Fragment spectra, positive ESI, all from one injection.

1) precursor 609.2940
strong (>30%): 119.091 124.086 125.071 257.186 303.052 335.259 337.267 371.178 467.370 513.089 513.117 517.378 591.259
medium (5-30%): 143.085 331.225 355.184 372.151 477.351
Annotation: Likely siloxane background ion. This scan alone may not settle the call. Retention 8.9 min.

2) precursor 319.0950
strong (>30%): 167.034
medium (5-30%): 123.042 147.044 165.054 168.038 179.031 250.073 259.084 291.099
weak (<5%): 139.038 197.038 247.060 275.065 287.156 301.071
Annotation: Best ion formula, uncertain: C20H15O4+. This scan alone may not settle the call. Retention 3.6 min.
Peak assignments: 139.038 = C7H7O3+; 147.044 = C9H7O2+; 165.054 = C9H9O3+; 167.034 = C8H7O4+; 291.099 = C19H15O3+ (loss of CO)

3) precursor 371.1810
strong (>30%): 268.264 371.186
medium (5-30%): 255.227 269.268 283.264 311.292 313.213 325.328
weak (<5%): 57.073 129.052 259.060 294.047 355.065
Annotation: Likely siloxane background ion. This scan alone may not settle the call. Retention 8.6 min.

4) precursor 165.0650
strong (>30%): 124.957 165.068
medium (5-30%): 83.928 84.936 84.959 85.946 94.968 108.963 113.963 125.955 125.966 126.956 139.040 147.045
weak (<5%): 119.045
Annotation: Likely inorganic or metal-containing ion. This scan alone may not settle the call. Retention 2.9 min.

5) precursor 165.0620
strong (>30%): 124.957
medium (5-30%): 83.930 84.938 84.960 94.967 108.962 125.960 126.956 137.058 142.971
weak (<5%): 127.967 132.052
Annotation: Likely inorganic or metal-containing ion. Retention 3.0 min.

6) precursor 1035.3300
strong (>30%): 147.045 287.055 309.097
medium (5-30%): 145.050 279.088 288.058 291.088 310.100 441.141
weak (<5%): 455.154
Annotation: Best ion formula, uncertain: C48H59O25+. Retention 3.6 min.
Peak assignments: 145.050 = C6H9O4+; 147.045 = C9H7O2+; 279.088 = C14H15O6+; 287.055 = C15H11O6+; 291.088 = C15H15O6+; 309.097 = C15H17O7+; 455.154 = C21H27O11+

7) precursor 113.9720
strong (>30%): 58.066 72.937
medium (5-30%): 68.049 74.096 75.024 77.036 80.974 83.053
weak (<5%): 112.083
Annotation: Likely inorganic or metal-containing ion. This scan alone may not settle the call. Retention 1.3 min.

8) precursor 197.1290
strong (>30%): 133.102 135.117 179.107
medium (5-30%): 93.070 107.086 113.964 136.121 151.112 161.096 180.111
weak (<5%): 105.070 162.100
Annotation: Best ion formula, uncertain: C10H17N2O2+. Retention 3.3 min.

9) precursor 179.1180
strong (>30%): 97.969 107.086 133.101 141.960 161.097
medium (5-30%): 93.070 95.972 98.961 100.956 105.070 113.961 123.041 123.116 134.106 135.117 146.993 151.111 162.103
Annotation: Ion formula C10H15N2O+; adduct and structure open. Retention 3.3 min.

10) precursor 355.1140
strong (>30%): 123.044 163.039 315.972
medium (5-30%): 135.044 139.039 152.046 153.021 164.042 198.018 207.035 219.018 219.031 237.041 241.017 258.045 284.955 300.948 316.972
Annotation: Best ion formula, uncertain: C20H19O6+. This scan alone may not settle the call. Some main peaks are unassigned, so the spectrum may be mixed. Retention 2.1 min.

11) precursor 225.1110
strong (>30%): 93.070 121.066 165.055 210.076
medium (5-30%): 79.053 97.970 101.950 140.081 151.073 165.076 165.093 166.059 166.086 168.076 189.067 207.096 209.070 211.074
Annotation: Best ion formula, uncertain: C12H17O4+. This scan alone may not settle the call. Retention 3.1 min.

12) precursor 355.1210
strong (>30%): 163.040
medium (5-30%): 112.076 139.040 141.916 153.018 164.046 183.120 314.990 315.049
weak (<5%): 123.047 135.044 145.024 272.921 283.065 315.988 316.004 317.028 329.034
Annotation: Best ion formula, uncertain: C20H19O6+. This scan alone may not settle the call. Retention 2.1 min.
Peak assignments: 135.044 = C8H7O2+; 139.040 = C7H7O3+; 153.018 = C7H5O4+; 163.040 = C9H7O3+

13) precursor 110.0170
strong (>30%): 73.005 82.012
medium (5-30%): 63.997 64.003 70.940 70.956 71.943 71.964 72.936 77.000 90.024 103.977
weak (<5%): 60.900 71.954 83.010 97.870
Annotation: Likely inorganic or metal-containing ion. This scan alone may not settle the call. Retention 0.4 min.

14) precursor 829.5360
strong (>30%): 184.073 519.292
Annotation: Likely siloxane background ion. This scan alone may not settle the call. Retention 9.6 min.

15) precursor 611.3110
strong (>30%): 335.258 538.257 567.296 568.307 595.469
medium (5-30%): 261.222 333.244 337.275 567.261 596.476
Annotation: Likely siloxane background ion. This scan alone may not settle the call. Retention 8.4 min.

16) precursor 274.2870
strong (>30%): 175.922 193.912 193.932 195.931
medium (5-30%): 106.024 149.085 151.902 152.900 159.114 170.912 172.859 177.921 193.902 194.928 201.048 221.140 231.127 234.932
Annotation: Likely inorganic or metal-containing ion. This scan alone may not settle the call. Retention 5.4 min.

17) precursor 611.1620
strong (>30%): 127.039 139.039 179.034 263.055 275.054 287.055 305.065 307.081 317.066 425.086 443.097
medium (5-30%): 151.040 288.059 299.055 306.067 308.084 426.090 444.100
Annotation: Ion formula C27H31O16+; adduct and structure open. This scan alone may not settle the call. Retention 1.6 min.
Peak assignments: 127.039 = C6H7O3+; 139.039 = C7H7O3+; 151.040 = C8H7O3+; 179.034 = C9H7O4+; 263.055 = C13H11O6+; 275.054 = C14H11O6+; 287.055 = C15H11O6+; 299.055 = C16H11O6+; 305.065 = C15H13O7+; 307.081 = C15H15O7+; 317.066 = C16H13O7+; 443.097 = C22H19O10+

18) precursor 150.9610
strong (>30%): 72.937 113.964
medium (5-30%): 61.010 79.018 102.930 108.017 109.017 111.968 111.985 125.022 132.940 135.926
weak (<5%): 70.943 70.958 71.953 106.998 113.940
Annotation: Likely inorganic or metal-containing ion. Retention 0.6 min.

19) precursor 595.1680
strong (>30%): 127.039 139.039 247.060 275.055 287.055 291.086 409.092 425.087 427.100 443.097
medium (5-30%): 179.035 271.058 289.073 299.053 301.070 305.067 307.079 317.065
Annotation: Best ion formula, uncertain: C27H31O15+. Retention 1.7 min.
Peak assignments: 127.039 = C6H7O3+; 139.039 = C7H7O3+; 179.035 = C9H7O4+; 247.060 = C13H11O5+; 271.058 = C15H11O5+; 275.055 = C14H11O6+; 287.055 = C15H11O6+; 289.073 = C15H13O6+; 291.086 = C15H15O6+; 299.053 = C16H11O6+; 301.070 = C16H13O6+; 305.067 = C15H13O7+; 307.079 = C15H15O7+; 317.065 = C16H13O7+; 427.100 = C22H19O9+; 443.097 = C22H19O10+

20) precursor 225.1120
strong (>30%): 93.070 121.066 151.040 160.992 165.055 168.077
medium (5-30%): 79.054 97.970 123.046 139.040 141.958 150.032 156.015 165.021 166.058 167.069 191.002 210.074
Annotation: C12H17O4+; most likely C12H16O4 as [M+H]+. No structure assigned. Retention 2.1 min.
Peak assignments: 79.054 = C6H7+; 93.070 = C7H9+; 123.046 = C7H7O2+; 139.040 = C7H7O3+ (loss of C5H10O); 151.040 = C8H7O3+ (loss of C4H10O); 165.055 = C9H9O3+ (loss of C3H8O); 167.069 = C9H11O3+ (loss of C3H6O)

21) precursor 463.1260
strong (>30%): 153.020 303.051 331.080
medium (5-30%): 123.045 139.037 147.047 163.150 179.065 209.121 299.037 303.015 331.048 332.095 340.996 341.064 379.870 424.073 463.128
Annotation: Best ion formula, uncertain: C22H23O11+. Retention 3.7 min.
Peak assignments: 123.045 = C7H7O2+; 153.020 = C7H5O4+; 299.037 = C12H11O9+; 303.051 = C15H11O7+; 331.048 = C16H11O8+; 331.080 = C17H15O7+; 341.064 = C18H13O7+; 463.128 = C22H23O11+ precursor

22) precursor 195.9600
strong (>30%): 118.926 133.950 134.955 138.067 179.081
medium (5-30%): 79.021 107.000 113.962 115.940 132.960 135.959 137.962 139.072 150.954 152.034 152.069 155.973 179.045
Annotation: Reads as chromium adduct ion (CrCH8N2O4S+). Retention 0.7 min.

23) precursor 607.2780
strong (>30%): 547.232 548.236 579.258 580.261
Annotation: Likely siloxane background ion. This scan alone may not settle the call. Retention 9.1 min.

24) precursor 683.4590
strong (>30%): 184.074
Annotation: Likely siloxane background ion. This scan alone may not settle the call. Retention 8.4 min.

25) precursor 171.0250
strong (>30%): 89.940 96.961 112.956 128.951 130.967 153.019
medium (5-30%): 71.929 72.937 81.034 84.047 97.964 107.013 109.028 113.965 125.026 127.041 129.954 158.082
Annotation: Likely inorganic or metal-containing ion. Retention 1.2 min.

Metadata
Source: Camellia sinensis
Material: green tea
Title: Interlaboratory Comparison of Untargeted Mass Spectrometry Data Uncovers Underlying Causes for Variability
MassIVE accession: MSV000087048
